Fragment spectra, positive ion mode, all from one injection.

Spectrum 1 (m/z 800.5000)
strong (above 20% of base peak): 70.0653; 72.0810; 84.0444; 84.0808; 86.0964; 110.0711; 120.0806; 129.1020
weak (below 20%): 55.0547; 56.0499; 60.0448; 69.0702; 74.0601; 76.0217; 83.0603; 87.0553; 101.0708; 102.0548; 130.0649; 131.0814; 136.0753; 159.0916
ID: Low-mass fragments fit 159.0916 C10H11N2+, 136.0753 C8H10NO+, 131.0814 C5H11N2O2+, 130.0649 C9H8N+, 129.1020 C6H13N2O+, 120.0806 C8H10N+, 110.0711 C5H8N3+, 102.0548 C4H8NO2+, 101.0708 C4H9N2O+, 87.0553 C3H7N2O+, 86.0964 C5H12N+, 84.0808 C5H10N+, 84.0444 C4H6NO+, 83.0603 C4H7N2+, 74.0601 C3H8NO+, 72.0810 C4H10N+, 70.0653 C4H8N+, 60.0448 C2H6NO+, 56.0499 C3H6N+, 55.0547 C4H7+. Often a marker: 136.0753 (tyrosine immonium), 120.0806 (phenylalanine immonium), 110.0711 (histidine immonium); isomers are possible. It comes off at 273 s.

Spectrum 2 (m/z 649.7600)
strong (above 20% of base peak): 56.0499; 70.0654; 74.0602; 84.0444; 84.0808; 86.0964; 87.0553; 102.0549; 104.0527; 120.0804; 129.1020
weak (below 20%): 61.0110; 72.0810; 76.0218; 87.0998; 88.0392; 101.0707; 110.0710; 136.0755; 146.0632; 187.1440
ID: Low-mass fragments fit 136.0755 C8H10NO+, 129.1020 C6H13N2O+, 120.0804 C8H10N+, 102.0549 C4H8NO2+, 101.0707 C4H9N2O+, 88.0392 C3H6NO2+, 87.0553 C3H7N2O+, 86.0964 C5H12N+, 84.0808 C5H10N+, 84.0444 C4H6NO+, 74.0602 C3H8NO+, 72.0810 C4H10N+, 70.0654 C4H8N+, 56.0499 C3H6N+. Often a marker: 120.0804 (phenylalanine immonium), 86.0964 (leucine or isoleucine immonium), 84.0808 (lysine or pipecolate immonium); isomers are possible. It comes off at 254 s.

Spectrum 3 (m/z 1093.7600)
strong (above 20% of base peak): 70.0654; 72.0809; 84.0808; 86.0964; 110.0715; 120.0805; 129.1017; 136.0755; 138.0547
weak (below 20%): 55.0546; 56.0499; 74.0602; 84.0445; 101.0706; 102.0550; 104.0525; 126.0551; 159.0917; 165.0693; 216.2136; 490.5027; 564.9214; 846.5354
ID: Low-mass fragments fit 159.0917 C10H11N2+, 138.0547 C7H8NO2+, 136.0755 C8H10NO+, 126.0551 C6H8NO2+, 120.0805 C8H10N+, 102.0550 C4H8NO2+, 101.0706 C4H9N2O+, 86.0964 C5H12N+, 84.0808 C5H10N+, 84.0445 C4H6NO+, 72.0809 C4H10N+, 70.0654 C4H8N+, 56.0499 C3H6N+. Often a marker: 136.0755 (tyrosine immonium), 120.0805 (phenylalanine immonium), 86.0964 (leucine or isoleucine immonium); isomers are possible. It comes off at 309 s.

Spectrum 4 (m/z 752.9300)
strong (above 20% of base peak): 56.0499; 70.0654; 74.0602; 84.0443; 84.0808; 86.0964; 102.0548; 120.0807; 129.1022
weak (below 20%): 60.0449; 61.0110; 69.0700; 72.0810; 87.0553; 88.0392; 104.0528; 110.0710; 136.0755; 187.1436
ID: Low-mass fragments fit 129.1022 C6H13N2O+, 120.0807 C8H10N+, 110.0710 C5H8N3+, 102.0548 C4H8NO2+, 87.0553 C3H7N2O+, 86.0964 C5H12N+, 84.0808 C5H10N+, 84.0443 C4H6NO+, 74.0602 C3H8NO+, 72.0810 C4H10N+, 70.0654 C4H8N+, 69.0700 C5H9+, 56.0499 C3H6N+. Often a marker: 120.0807 (phenylalanine immonium), 86.0964 (leucine or isoleucine immonium), 84.0808 (lysine or pipecolate immonium); isomers are possible. It comes off at 337 s.

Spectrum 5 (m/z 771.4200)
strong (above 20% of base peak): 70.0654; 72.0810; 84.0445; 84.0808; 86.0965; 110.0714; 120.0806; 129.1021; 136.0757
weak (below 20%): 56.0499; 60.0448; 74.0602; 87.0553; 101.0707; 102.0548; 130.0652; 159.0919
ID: Low-mass fragments fit 159.0919 C10H11N2+, 136.0757 C8H10NO+, 130.0652 C9H8N+, 129.1021 C6H13N2O+, 120.0806 C8H10N+, 110.0714 C5H8N3+, 102.0548 C4H8NO2+, 101.0707 C4H9N2O+, 86.0965 C5H12N+, 84.0808 C5H10N+, 84.0445 C4H6NO+, 74.0602 C3H8NO+, 72.0810 C4H10N+, 70.0654 C4H8N+, 60.0448 C2H6NO+, 56.0499 C3H6N+. Often a marker: 136.0757 (tyrosine immonium), 120.0806 (phenylalanine immonium), 110.0714 (histidine immonium); isomers are possible. It comes off at 316 s.

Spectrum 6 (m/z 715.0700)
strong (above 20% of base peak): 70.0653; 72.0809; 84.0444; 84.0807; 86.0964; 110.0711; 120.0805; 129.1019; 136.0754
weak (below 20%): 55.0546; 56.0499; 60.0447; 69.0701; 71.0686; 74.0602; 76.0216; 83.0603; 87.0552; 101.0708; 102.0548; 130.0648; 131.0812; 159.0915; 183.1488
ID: Low-mass fragments fit 159.0915 C10H11N2+, 136.0754 C8H10NO+, 131.0812 C5H11N2O2+, 130.0648 C9H8N+, 129.1019 C6H13N2O+, 120.0805 C8H10N+, 110.0711 C5H8N3+, 102.0548 C4H8NO2+, 101.0708 C4H9N2O+, 87.0552 C3H7N2O+, 86.0964 C5H12N+, 84.0807 C5H10N+, 84.0444 C4H6NO+, 74.0602 C3H8NO+, 72.0809 C4H10N+, 70.0653 C4H8N+, 69.0701 C5H9+, 60.0447 C2H6NO+, 56.0499 C3H6N+, 55.0546 C4H7+. Often a marker: 136.0754 (tyrosine immonium), 120.0805 (phenylalanine immonium), 110.0711 (histidine immonium); isomers are possible. It comes off at 273 s.

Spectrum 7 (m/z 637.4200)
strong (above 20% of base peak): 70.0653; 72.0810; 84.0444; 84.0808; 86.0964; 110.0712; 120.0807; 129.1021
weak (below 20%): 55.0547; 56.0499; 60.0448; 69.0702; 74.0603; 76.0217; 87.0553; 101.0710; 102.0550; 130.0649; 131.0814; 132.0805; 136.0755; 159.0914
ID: Low-mass fragments fit 159.0914 C10H11N2+, 136.0755 C8H10NO+, 131.0814 C5H11N2O2+, 130.0649 C9H8N+, 129.1021 C6H13N2O+, 120.0807 C8H10N+, 110.0712 C5H8N3+, 102.0550 C4H8NO2+, 87.0553 C3H7N2O+, 86.0964 C5H12N+, 84.0808 C5H10N+, 84.0444 C4H6NO+, 74.0603 C3H8NO+, 72.0810 C4H10N+, 70.0653 C4H8N+, 69.0702 C5H9+, 60.0448 C2H6NO+, 56.0499 C3H6N+, 55.0547 C4H7+. Often a marker: 136.0755 (tyrosine immonium), 120.0807 (phenylalanine immonium), 110.0712 (histidine immonium); isomers are possible. Ranked ion formulas (unconfirmed): C38H57N2O6+, score 0.31. It comes off at 273 s.

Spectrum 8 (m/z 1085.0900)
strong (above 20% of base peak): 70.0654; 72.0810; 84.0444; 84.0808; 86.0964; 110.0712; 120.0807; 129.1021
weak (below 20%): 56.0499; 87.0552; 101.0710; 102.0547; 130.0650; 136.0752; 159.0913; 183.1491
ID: Low-mass fragments fit 159.0913 C10H11N2+, 136.0752 C8H10NO+, 130.0650 C9H8N+, 129.1021 C6H13N2O+, 120.0807 C8H10N+, 110.0712 C5H8N3+, 102.0547 C4H8NO2+, 101.0710 C4H9N2O+, 86.0964 C5H12N+, 84.0808 C5H10N+, 84.0444 C4H6NO+, 72.0810 C4H10N+, 70.0654 C4H8N+, 56.0499 C3H6N+. Often a marker: 136.0752 (tyrosine immonium), 120.0807 (phenylalanine immonium), 110.0712 (histidine immonium); isomers are possible. It comes off at 274 s.

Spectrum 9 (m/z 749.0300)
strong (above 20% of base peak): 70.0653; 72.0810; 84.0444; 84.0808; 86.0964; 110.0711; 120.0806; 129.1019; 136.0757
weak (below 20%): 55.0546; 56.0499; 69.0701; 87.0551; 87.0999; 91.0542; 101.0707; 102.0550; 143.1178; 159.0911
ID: Low-mass fragments fit 159.0911 C10H11N2+, 136.0757 C8H10NO+, 129.1019 C6H13N2O+, 120.0806 C8H10N+, 110.0711 C5H8N3+, 102.0550 C4H8NO2+, 101.0707 C4H9N2O+, 86.0964 C5H12N+, 84.0808 C5H10N+, 84.0444 C4H6NO+, 72.0810 C4H10N+, 70.0653 C4H8N+, 69.0701 C5H9+, 56.0499 C3H6N+, 55.0546 C4H7+. Often a marker: 136.0757 (tyrosine immonium), 120.0806 (phenylalanine immonium), 110.0711 (histidine immonium); isomers are possible. It comes off at 278 s.

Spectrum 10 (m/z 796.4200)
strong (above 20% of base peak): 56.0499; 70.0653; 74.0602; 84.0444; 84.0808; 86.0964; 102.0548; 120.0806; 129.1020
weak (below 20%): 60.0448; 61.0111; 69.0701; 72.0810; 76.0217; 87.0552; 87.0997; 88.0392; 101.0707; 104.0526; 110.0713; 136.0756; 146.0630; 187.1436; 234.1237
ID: Low-mass fragments fit 136.0756 C8H10NO+, 129.1020 C6H13N2O+, 120.0806 C8H10N+, 110.0713 C5H8N3+, 102.0548 C4H8NO2+, 101.0707 C4H9N2O+, 88.0392 C3H6NO2+, 87.0552 C3H7N2O+, 86.0964 C5H12N+, 84.0808 C5H10N+, 84.0444 C4H6NO+, 74.0602 C3H8NO+, 72.0810 C4H10N+, 70.0653 C4H8N+, 69.0701 C5H9+, 60.0448 C2H6NO+, 56.0499 C3H6N+. Often a marker: 120.0806 (phenylalanine immonium), 86.0964 (leucine or isoleucine immonium), 84.0808 (lysine or pipecolate immonium); isomers are possible. It comes off at 239 s.

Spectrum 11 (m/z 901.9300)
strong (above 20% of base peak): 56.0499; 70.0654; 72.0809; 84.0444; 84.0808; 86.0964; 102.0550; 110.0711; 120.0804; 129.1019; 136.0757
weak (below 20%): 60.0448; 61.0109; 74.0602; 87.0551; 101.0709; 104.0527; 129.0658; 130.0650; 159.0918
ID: Low-mass fragments fit 159.0918 C10H11N2+, 136.0757 C8H10NO+, 130.0650 C9H8N+, 129.1019 C6H13N2O+, 129.0658 C5H9N2O2+, 120.0804 C8H10N+, 110.0711 C5H8N3+, 102.0550 C4H8NO2+, 101.0709 C4H9N2O+, 86.0964 C5H12N+, 84.0808 C5H10N+, 84.0444 C4H6NO+, 74.0602 C3H8NO+, 72.0809 C4H10N+, 70.0654 C4H8N+, 56.0499 C3H6N+. Often a marker: 136.0757 (tyrosine immonium), 120.0804 (phenylalanine immonium), 110.0711 (histidine immonium); isomers are possible. It comes off at 259 s.

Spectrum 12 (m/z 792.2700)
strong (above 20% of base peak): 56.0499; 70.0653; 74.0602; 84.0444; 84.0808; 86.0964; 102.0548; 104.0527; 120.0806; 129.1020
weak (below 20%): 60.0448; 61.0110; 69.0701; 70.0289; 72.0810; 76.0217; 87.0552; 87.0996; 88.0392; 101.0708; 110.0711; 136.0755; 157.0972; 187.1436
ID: Low-mass fragments fit 136.0755 C8H10NO+, 129.1020 C6H13N2O+, 120.0806 C8H10N+, 110.0711 C5H8N3+, 102.0548 C4H8NO2+, 101.0708 C4H9N2O+, 87.0552 C3H7N2O+, 86.0964 C5H12N+, 84.0808 C5H10N+, 84.0444 C4H6NO+, 74.0602 C3H8NO+, 72.0810 C4H10N+, 70.0653 C4H8N+, 69.0701 C5H9+, 56.0499 C3H6N+. Often a marker: 120.0806 (phenylalanine immonium), 86.0964 (leucine or isoleucine immonium), 84.0808 (lysine or pipecolate immonium); isomers are possible. It comes off at 241 s.

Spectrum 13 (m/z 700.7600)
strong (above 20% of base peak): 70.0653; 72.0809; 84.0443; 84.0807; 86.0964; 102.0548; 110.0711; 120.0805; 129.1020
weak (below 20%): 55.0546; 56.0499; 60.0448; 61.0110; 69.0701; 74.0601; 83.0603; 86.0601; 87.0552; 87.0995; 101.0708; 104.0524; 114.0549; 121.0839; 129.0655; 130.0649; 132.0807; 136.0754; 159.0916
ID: Low-mass fragments fit 159.0916 C10H11N2+, 136.0754 C8H10NO+, 132.0807 C9H10N+, 130.0649 C9H8N+, 129.1020 C6H13N2O+, 129.0655 C5H9N2O2+, 120.0805 C8H10N+, 110.0711 C5H8N3+, 102.0548 C4H8NO2+, 101.0708 C4H9N2O+, 87.0552 C3H7N2O+, 86.0964 C5H12N+, 86.0601 C4H8NO+, 84.0807 C5H10N+, 84.0443 C4H6NO+, 83.0603 C4H7N2+, 74.0601 C3H8NO+, 72.0809 C4H10N+, 70.0653 C4H8N+, 69.0701 C5H9+, 60.0448 C2H6NO+, 56.0499 C3H6N+, 55.0546 C4H7+. Often a marker: 159.0916 (tryptophan immonium), 120.0805 (phenylalanine immonium), 110.0711 (histidine immonium); isomers are possible. It comes off at 266 s.

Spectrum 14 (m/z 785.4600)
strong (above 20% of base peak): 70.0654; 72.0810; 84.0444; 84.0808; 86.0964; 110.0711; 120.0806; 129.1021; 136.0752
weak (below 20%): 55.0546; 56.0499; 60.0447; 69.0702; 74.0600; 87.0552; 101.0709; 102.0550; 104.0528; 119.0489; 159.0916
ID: Low-mass fragments fit 159.0916 C10H11N2+, 136.0752 C8H10NO+, 129.1021 C6H13N2O+, 120.0806 C8H10N+, 110.0711 C5H8N3+, 102.0550 C4H8NO2+, 101.0709 C4H9N2O+, 87.0552 C3H7N2O+, 86.0964 C5H12N+, 84.0808 C5H10N+, 84.0444 C4H6NO+, 74.0600 C3H8NO+, 72.0810 C4H10N+, 70.0654 C4H8N+, 56.0499 C3H6N+, 55.0546 C4H7+. Often a marker: 136.0752 (tyrosine immonium), 120.0806 (phenylalanine immonium), 110.0711 (histidine immonium); isomers are possible. It comes off at 312 s.

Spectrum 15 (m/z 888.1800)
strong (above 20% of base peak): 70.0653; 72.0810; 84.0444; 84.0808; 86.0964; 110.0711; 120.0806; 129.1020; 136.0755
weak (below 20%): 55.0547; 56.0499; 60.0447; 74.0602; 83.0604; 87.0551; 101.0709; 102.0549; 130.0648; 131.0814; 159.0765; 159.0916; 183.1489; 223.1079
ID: Low-mass fragments fit 159.0916 C10H11N2+, 136.0755 C8H10NO+, 131.0814 C5H11N2O2+, 130.0648 C9H8N+, 129.1020 C6H13N2O+, 120.0806 C8H10N+, 110.0711 C5H8N3+, 102.0549 C4H8NO2+, 101.0709 C4H9N2O+, 87.0551 C3H7N2O+, 86.0964 C5H12N+, 84.0808 C5H10N+, 84.0444 C4H6NO+, 83.0604 C4H7N2+, 72.0810 C4H10N+, 70.0653 C4H8N+, 60.0447 C2H6NO+, 56.0499 C3H6N+, 55.0547 C4H7+. Often a marker: 159.0916 (tryptophan immonium), 136.0755 (tyrosine immonium), 120.0806 (phenylalanine immonium); isomers are possible. It comes off at 274 s.

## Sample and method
Organism: Mus musculus
MS platform: Q Exactive
Preparation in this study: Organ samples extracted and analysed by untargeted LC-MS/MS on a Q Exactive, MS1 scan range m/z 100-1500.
Sex: female
Material: liver
Data set: ABX 3D Mouse Plates 22-28
Accession: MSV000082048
